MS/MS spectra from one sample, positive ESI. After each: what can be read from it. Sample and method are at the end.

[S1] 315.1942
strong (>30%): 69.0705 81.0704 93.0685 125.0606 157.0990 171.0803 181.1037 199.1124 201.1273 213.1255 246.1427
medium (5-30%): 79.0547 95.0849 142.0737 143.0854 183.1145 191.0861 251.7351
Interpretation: Ion formula C20H27O3+; adduct and structure open. Eluted at 22.9 min.

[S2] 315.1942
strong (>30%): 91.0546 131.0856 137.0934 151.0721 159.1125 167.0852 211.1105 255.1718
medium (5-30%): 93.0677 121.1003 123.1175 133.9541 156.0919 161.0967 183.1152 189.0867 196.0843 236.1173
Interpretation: Ion formula C20H27O3+; adduct and structure open. Eluted at 22.8 min.

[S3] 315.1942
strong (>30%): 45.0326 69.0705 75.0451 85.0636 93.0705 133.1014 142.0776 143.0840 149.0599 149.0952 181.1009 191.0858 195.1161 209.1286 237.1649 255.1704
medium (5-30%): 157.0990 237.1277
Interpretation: Ion C20H27O3+, likely [M+H]+ of C20H26O3; structure open. Confidence 0.80. Eluted at 23.0 min.
Peak assignments: 45.0326 C2H5O+; 69.0705 C5H9+; 93.0705 C7H9+; 133.1014 C10H13+; 142.0776 C11H10+•; 149.0599 C9H9O2+; 149.0952 C10H13O+; 181.1009 C14H13+; 195.1161 C15H15+; 237.1277 C17H17O+; 237.1649 C18H21+
Ranked candidates for C20H26O3 [M+H]+: 20% Gestadienol, CC(=O)C1(O)CCC2C3C=CC4=CC(=O)CCC4C3CCC21C; 3% CC12CCC3C4CCC(=O)C=C4C=CC3C1CCC2C(=O)CO; 3% C#CC1(O)CCC2C3CC(O)C4=CC(=O)CCC4C3CCC21C; 74% other

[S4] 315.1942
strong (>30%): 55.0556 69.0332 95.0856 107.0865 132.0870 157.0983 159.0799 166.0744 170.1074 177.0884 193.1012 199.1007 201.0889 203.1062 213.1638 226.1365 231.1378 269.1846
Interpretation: Ion formula C20H27O3+; adduct and structure open. Eluted at 22.8 min.

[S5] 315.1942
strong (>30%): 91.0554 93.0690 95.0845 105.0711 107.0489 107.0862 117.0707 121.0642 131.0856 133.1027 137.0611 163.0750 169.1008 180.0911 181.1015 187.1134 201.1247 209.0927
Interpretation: Ion formula C20H27O3+; adduct and structure open. Eluted at 23.0 min.

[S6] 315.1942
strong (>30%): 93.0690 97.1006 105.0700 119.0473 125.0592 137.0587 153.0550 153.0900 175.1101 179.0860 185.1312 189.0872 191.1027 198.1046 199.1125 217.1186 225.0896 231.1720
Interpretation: Ion formula C20H27O3+; adduct and structure open. Eluted at 22.8 min.

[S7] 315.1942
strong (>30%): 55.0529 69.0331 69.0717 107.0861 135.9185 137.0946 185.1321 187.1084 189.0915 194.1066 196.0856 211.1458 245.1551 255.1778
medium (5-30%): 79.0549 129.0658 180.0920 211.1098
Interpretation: Ion formula C20H27O3+; adduct and structure open. Eluted at 22.9 min.

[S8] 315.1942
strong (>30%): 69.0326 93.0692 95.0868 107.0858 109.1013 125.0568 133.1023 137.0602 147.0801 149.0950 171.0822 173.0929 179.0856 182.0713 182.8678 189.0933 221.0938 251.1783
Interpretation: Ion formula C20H27O3+; adduct and structure open. Eluted at 22.8 min.

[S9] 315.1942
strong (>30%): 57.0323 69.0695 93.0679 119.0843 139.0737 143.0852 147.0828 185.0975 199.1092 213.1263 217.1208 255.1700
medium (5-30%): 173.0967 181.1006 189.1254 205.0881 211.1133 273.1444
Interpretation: Ion formula C20H27O3+; adduct and structure open. Eluted at 22.9 min.

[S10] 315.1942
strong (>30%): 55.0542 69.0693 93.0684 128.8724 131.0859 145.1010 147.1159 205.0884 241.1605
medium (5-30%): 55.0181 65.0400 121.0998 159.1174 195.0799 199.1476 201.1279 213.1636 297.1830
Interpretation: Ion C20H27O3+, likely [M+H]+ of C20H26O3; structure open. Eluted at 22.9 min.

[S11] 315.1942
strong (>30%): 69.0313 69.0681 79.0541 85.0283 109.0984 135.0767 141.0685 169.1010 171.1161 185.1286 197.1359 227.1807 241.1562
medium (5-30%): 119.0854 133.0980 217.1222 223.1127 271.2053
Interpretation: Ion formula C20H27O3+; adduct and structure open. Eluted at 22.8 min.

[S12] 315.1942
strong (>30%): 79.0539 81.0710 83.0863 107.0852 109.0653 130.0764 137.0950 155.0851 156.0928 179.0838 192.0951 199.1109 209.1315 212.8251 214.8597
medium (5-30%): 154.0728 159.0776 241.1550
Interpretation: Best ion formula, uncertain: C20H27O3+. Eluted at 22.9 min.

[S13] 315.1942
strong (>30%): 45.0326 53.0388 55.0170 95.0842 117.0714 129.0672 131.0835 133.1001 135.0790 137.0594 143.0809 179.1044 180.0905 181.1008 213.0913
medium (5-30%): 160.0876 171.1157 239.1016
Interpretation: Ion formula C20H27O3+; adduct and structure open. Eluted at 22.9 min.

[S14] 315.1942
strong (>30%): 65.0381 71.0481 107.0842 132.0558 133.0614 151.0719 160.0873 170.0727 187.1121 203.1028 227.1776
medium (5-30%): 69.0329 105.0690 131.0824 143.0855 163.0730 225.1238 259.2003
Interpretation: Ion formula C20H27O3+; adduct and structure open. Eluted at 23.0 min.

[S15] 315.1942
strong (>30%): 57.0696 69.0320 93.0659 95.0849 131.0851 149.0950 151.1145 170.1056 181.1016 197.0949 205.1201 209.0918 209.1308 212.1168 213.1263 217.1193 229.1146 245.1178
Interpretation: Best ion formula, uncertain: C20H27O3+. Eluted at 22.9 min.

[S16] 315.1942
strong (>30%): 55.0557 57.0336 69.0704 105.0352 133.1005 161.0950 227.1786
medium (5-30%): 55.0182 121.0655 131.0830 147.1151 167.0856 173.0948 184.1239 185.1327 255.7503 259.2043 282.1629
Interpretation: Ion formula C20H27O3+; adduct and structure open. Eluted at 22.9 min.

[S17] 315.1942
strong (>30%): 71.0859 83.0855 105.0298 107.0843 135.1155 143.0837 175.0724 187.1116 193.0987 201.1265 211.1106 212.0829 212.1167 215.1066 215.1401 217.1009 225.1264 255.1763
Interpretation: Ion formula C20H27O3+; adduct and structure open. Eluted at 22.9 min.

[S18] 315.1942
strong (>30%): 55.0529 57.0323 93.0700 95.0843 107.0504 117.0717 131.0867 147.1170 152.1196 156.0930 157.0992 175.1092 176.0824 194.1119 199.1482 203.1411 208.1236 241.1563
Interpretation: Best ion formula, uncertain: C20H27O3+. Eluted at 22.9 min.

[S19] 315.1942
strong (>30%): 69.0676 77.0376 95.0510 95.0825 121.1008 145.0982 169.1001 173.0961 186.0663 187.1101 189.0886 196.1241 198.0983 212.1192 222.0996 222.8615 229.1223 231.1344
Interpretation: Ion formula C20H27O3+; adduct and structure open. Some main peaks are unassigned, so the spectrum may be mixed. Eluted at 22.9 min.

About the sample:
Source: Sandwithia guyanensis
Acquired on: 6520 Quadrupole Time-of-Flight LC/MS
Study design: Untargeted LC-MS/MS profiling of a Sandwithia guyanensis bark extract and its chromatographic fractions. The runs are fractions of one extract, so no group comparison is designed.
Preparation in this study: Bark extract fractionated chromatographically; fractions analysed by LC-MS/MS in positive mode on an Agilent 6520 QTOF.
Fraction: F9
Material: bark
Project: Sandwithia guyanensis extract and fractions
Accession: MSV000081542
